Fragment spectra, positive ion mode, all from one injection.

MsmsSpectrum(spectrum=1, precursor_mz=372.2596, peaks=[(57.0707,57,"C4H9+"),(71.0863,82,"C5H11+"),(74.0971,55),(83.0498,16),(87.0448,30),(88.1127,17),(89.0603,999,"C4H9O2+"),(90.0637,46),(101.0602,174,"C5H9O2+"),(107.0706,40,"C4H11O3+"),(111.0444,137,"C6H7O2+"),(129.0549,224,"C6H9O3+"),(130.0583,20),(133.0861,488),(134.0894,31),(147.0652,199,"C6H11O4+"),(148.0682,16),(177.1123,51,"C8H17O4+")])
Assignment: Likely formula C16H34O8 ([M+NH4]+, ion C16H38NO8+). A better scan would help confirm this. (p = 0.71). tR 7.6 min.

MsmsSpectrum(spectrum=2, precursor_mz=328.2331, peaks=[(74.0972,50),(87.0448,26),(89.0603,999,"C4H9O2+"),(90.0636,52),(98.9847,108),(107.0707,31),(133.0861,465),(134.0894,32),(151.0966,13),(177.1122,66,"C8H17O4+"),(195.1228,16),(239.1487,17),(283.1751,31)])
Assignment: Tentative composition C14H34NO7+. (p = 0.64). tR 7.6 min.
Possible structures for C14H30O7 [M+NH4]+ (probability): CCOCCOCCOCCOCCOCCOCCO: 0.13 | 2-[2-[2-[2-(2,2-diethoxyethoxy)ethoxy]ethoxy]ethoxy]ethanol, CCOC(COCCOCCOCCOCCO)OCC: 0.04 | not listed: 0.83

MsmsSpectrum(spectrum=3, precursor_mz=372.2594, peaks=[(57.0708,44,"C4H9+"),(71.0864,57,"C5H11+"),(74.0971,15),(83.0499,18),(87.0449,28),(89.0604,999,"C4H9O2+"),(90.0637,51),(91.0578,11),(101.0602,150,"C5H9O2+"),(107.0707,34),(111.0445,118,"C6H7O2+"),(115.0566,14),(117.0188,19),(129.0549,182,"C6H9O3+"),(133.0861,440),(134.0895,36),(147.0652,162,"C6H11O4+"),(177.1123,54,"C8H17O4+")])
Assignment: Likely formula C16H34O8 ([M+NH4]+, ion C16H38NO8+). A better scan would help confirm this. (p = 0.71). tR 7.7 min.

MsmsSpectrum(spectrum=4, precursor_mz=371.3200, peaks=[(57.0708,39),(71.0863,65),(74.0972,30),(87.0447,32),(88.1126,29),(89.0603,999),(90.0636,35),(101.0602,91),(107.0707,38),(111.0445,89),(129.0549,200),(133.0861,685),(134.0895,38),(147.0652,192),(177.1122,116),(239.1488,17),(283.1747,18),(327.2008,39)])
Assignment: By mass alone: 111.0445 C6H7O2+, 101.0602 C5H9O2+, 89.0603 C4H9O2+, 71.0863 C5H11+. Often a marker: 89.0603 (polyethylene glycol unit); isomers are possible. No confident formula. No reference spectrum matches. tR 7.7 min.

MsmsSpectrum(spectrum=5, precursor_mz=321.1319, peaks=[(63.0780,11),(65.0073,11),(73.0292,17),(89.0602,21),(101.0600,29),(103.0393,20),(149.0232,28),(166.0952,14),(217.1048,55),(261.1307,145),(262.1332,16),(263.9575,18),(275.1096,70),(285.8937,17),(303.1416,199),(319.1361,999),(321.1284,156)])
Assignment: Tentative composition C12H26KO7+. Another ion of the same compound would help confirm this. Some main peaks are unassigned, so the spectrum may be mixed. tR 7.7 min.

MsmsSpectrum(spectrum=6, precursor_mz=372.2593, peaks=[(57.0708,33),(71.0863,43,"C5H11+"),(83.0498,13),(87.0447,31),(89.0603,999,"C4H9O2+"),(90.0636,49),(101.0602,100,"C5H9O2+"),(107.0707,42,"C4H11O3+"),(111.0444,73,"C6H7O2+"),(129.0548,129,"C6H9O3+"),(130.0583,14),(133.0861,455),(134.0894,35),(147.0652,92,"C6H11O4+"),(177.1125,49,"C8H17O4+")])
Assignment: Tentative composition C16H38NO8+. A better scan would help confirm this. (p = 0.73). tR 7.8 min.

MsmsSpectrum(spectrum=7, precursor_mz=371.2300, peaks=[(57.0708,22),(71.0863,40),(74.0973,21),(87.0448,30),(88.1127,38),(89.0604,999,"C4H9O2+ (piece *CCOCCO)"),(90.0637,39),(101.0602,55,"C5H9O2+"),(107.0708,38),(111.0445,61,"C6H7O2+"),(129.0549,127,"C6H9O3+"),(133.0862,651),(134.0896,37),(147.0654,114,"C6H11O4+"),(177.1123,114,"C8H17O4+ (piece *CCOCCOCCOCCO)"),(239.1489,18),(283.1756,16),(327.2013,46,"C14H31O8+ (loss of C2H4O)")])
Assignment: [M+H]+ of C16H34O9, probably Octaethylene glycol, OCCOCCOCCOCCOCCOCCOCCOCCO. Class: Organooxygen compounds. (p = 0.72). tR 7.8 min.
Possible structures for C16H34O9 [M+H]+ (probability): Octaethylene glycol, OCCOCCOCCOCCOCCOCCOCCOCCO: 0.72 | not listed: 0.28

MsmsSpectrum(spectrum=8, precursor_mz=372.2595, peaks=[(57.0707,29),(71.0864,44,"C5H11+"),(73.0655,11),(74.0972,21),(87.0447,33),(88.1127,54),(89.0603,999,"C4H9O2+"),(90.0636,47),(101.0602,92,"C5H9O2+"),(107.0706,38),(111.0445,66,"C6H7O2+"),(129.0548,136,"C6H9O3+"),(133.0861,432),(134.0895,34),(147.0653,93,"C6H11O4+"),(177.1123,56,"C8H17O4+")])
Assignment: Likely formula C16H34O8 ([M+NH4]+, ion C16H38NO8+). A better scan would help confirm this. (p = 0.71). tR 7.8 min.

MsmsSpectrum(spectrum=9, precursor_mz=502.3230, peaks=[(70.0658,371,"C4H8N+"),(72.0815,112,"C4H10N+"),(88.0762,104,"C4H10NO+"),(89.0603,252,"C4H9O2+"),(114.0917,999,"C6H12NO+"),(115.0954,61),(132.1023,244,"C6H14NO2+"),(133.0859,61),(176.1284,58,"C8H18NO3+"),(220.1544,538,"C10H22NO4+"),(264.1802,585,"C12H26NO5+"),(265.1826,93),(308.2070,459,"C14H30NO6+"),(308.2406,44),(309.2090,140),(352.2324,254,"C16H34NO7+"),(353.2370,36),(502.3239,601,"precursor")])
Assignment: Tentative composition C22H48NO11+. (p = 0.63). tR 7.8 min.
Possible structures for C22H47NO11 [M+H]+ (probability): OCCOCCOCCOCCNCCOCCOCCOCCOCCOCCOCCO: 0.09 | OCCOCCOCCOCCOCCNCCOCCOCCOCCOCCOCCO: 0.07 | OCCOCCOCCOCCOCCN(CCO)CCOCCOCCOCCOCCO (in silico): 0.03 | OCCOCCOCCOCCN(CCOCCOCCO)CCOCCOCCOCCO (in silico): 0.03 | not listed: 0.78

MsmsSpectrum(spectrum=10, precursor_mz=546.3496, peaks=[(70.0660,385,"C4H8N+"),(72.0816,111,"C4H10N+"),(88.0763,68,"C4H10NO+"),(89.0604,200,"C4H9O2+"),(114.0918,999,"C6H12NO+"),(115.0953,65),(132.1022,130,"C6H14NO2+"),(176.1281,230,"C8H18NO3+"),(220.1546,346,"C10H22NO4+"),(221.1572,36),(264.1803,558,"C12H26NO5+"),(265.1837,75),(308.2062,497),(309.2094,69),(352.2334,290,"C16H34NO7+"),(353.2355,67),(396.2581,129),(546.3491,465,"precursor")])
Assignment: Likely formula C24H51NO12 ([M+H]+, ion C24H52NO12+). (p = 0.81). tR 7.9 min.
Possible structures for C24H51NO12 [M+H]+ (probability): OCCOCCOCCOCCOCCOCCNCCOCCOCCOCCOCCOCCO: 0.16 | OCCOCCOCCOCCNCCOCCOCCOCCOCCOCCOCCOCCO: 0.08 | OCCOCCOCCOCCOCCNCCOCCOCCOCCOCCOCCOCCO: 0.04 | not listed: 0.72

MsmsSpectrum(spectrum=11, precursor_mz=371.2300, peaks=[(71.0863,10),(74.0972,11),(87.0447,26),(89.0603,999,"C4H9O2+ (piece *CCOCCO)"),(90.0636,36),(101.0601,18),(107.0707,23),(111.0444,19),(129.0549,44,"C6H9O3+"),(131.0704,11),(133.0861,666),(134.0894,41),(147.0652,27),(177.1122,128,"C8H17O4+ (piece *CCOCCOCCOCCO)"),(178.1155,13),(239.1488,17),(283.1748,19),(327.2012,42,"C14H31O8+ (loss of C2H4O)")])
Assignment: [M+H]+ of C16H34O9, probably Octaethylene glycol, OCCOCCOCCOCCOCCOCCOCCOCCO. Class: Organooxygen compounds. (p = 0.73). tR 7.9 min.
Possible structures for C16H34O9 [M+H]+ (probability): Octaethylene glycol, OCCOCCOCCOCCOCCOCCOCCOCCO: 0.73 | not listed: 0.27

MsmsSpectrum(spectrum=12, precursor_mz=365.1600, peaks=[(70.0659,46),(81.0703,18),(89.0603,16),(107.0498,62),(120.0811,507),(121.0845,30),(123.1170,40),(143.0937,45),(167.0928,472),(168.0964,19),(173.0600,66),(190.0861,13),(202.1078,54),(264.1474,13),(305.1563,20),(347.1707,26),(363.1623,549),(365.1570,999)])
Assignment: By mass alone: 123.1170 C9H15+, 120.0811 C8H10N+, 107.0498 C7H7O+, 70.0659 C4H8N+. Often a marker: 120.0811 (phenylalanine immonium); isomers are possible. No confident formula. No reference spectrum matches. tR 8.0 min.

MsmsSpectrum(spectrum=13, precursor_mz=388.2542, peaks=[(57.0708,75,"C4H9+"),(71.0863,106,"C5H11+"),(87.0447,42,"C4H7O2+"),(89.0603,999,"C4H9O2+"),(90.0636,47),(107.0706,37),(133.0861,401),(134.0894,31),(149.0234,795,"C8H5O3+"),(167.0340,40),(177.1122,49,"C8H17O4+")])
Assignment: [M+NH4]+ of C16H34O9; probably Octaethylene glycol, OCCOCCOCCOCCOCCOCCOCCOCCO or a near isomer. (p = 0.89). tR 8.0 min.
Possible structures for C16H34O9 [M+NH4]+ (probability): Octaethylene glycol, OCCOCCOCCOCCOCCOCCOCCOCCO: 0.34 | not listed: 0.66

MsmsSpectrum(spectrum=14, precursor_mz=678.4278, peaks=[(70.0659,467,"C4H8N+"),(89.0604,750,"C4H9O2+"),(96.0815,281,"C6H10N+"),(114.0917,993,"C6H12NO+"),(202.1440,505,"C10H20NO3+"),(246.1700,659,"C12H24NO4+"),(290.1964,818,"C14H28NO5+"),(334.2223,557,"C16H32NO6+"),(352.2331,264,"C16H34NO7+"),(378.2483,265),(396.2590,663,"C18H38NO8+"),(440.2849,896,"C20H42NO9+"),(441.2879,225),(484.3116,999,"C22H46NO10+"),(485.3164,289),(528.3375,641,"C24H50NO11+"),(572.3627,241),(678.4257,260,"precursor")])
Assignment: Tentative composition C30H64NO15+. (p = 0.52). tR 8.0 min.
Possible structures for C30H63NO15 [M+H]+ (probability): OCCOCCOCCOCCOCCN(CCOCCOCCOCCOCCO)CCOCCOCCOCCOCCO (in silico): 0.09 | OCCOCCOCCOCCOCCOCCOCCNCCOCCOCCOCCOCCOCCOCCOCCO: 0.04 | not listed: 0.87

MsmsSpectrum(spectrum=15, precursor_mz=634.4016, peaks=[(70.0659,418,"C4H8N+"),(89.0603,517,"C4H9O2+"),(96.0812,134,"C6H10N+"),(114.0917,999,"C6H12NO+"),(158.1174,160,"C8H16NO2+"),(246.1692,360),(264.1801,140,"C12H26NO5+"),(290.1958,291,"C14H28NO5+"),(308.2069,366,"C14H30NO6+"),(334.2217,381),(352.2327,577,"C16H34NO7+"),(378.2482,179),(396.2591,528,"C18H38NO8+"),(397.2621,175),(440.2845,403),(484.3123,345,"C22H46NO10+"),(616.3924,139,"C28H58NO13+ (loss of H2O)"),(634.4018,204,"precursor")])
Assignment: Tentative composition C28H60NO14+. (p = 0.67). tR 8.0 min.

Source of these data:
Organism: Theonella swinhoei
Mass spectrometer: Q Exactive
Study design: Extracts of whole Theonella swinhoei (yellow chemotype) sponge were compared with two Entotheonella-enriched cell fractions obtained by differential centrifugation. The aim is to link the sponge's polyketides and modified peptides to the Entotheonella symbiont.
Strain: yellow chemotype
Project: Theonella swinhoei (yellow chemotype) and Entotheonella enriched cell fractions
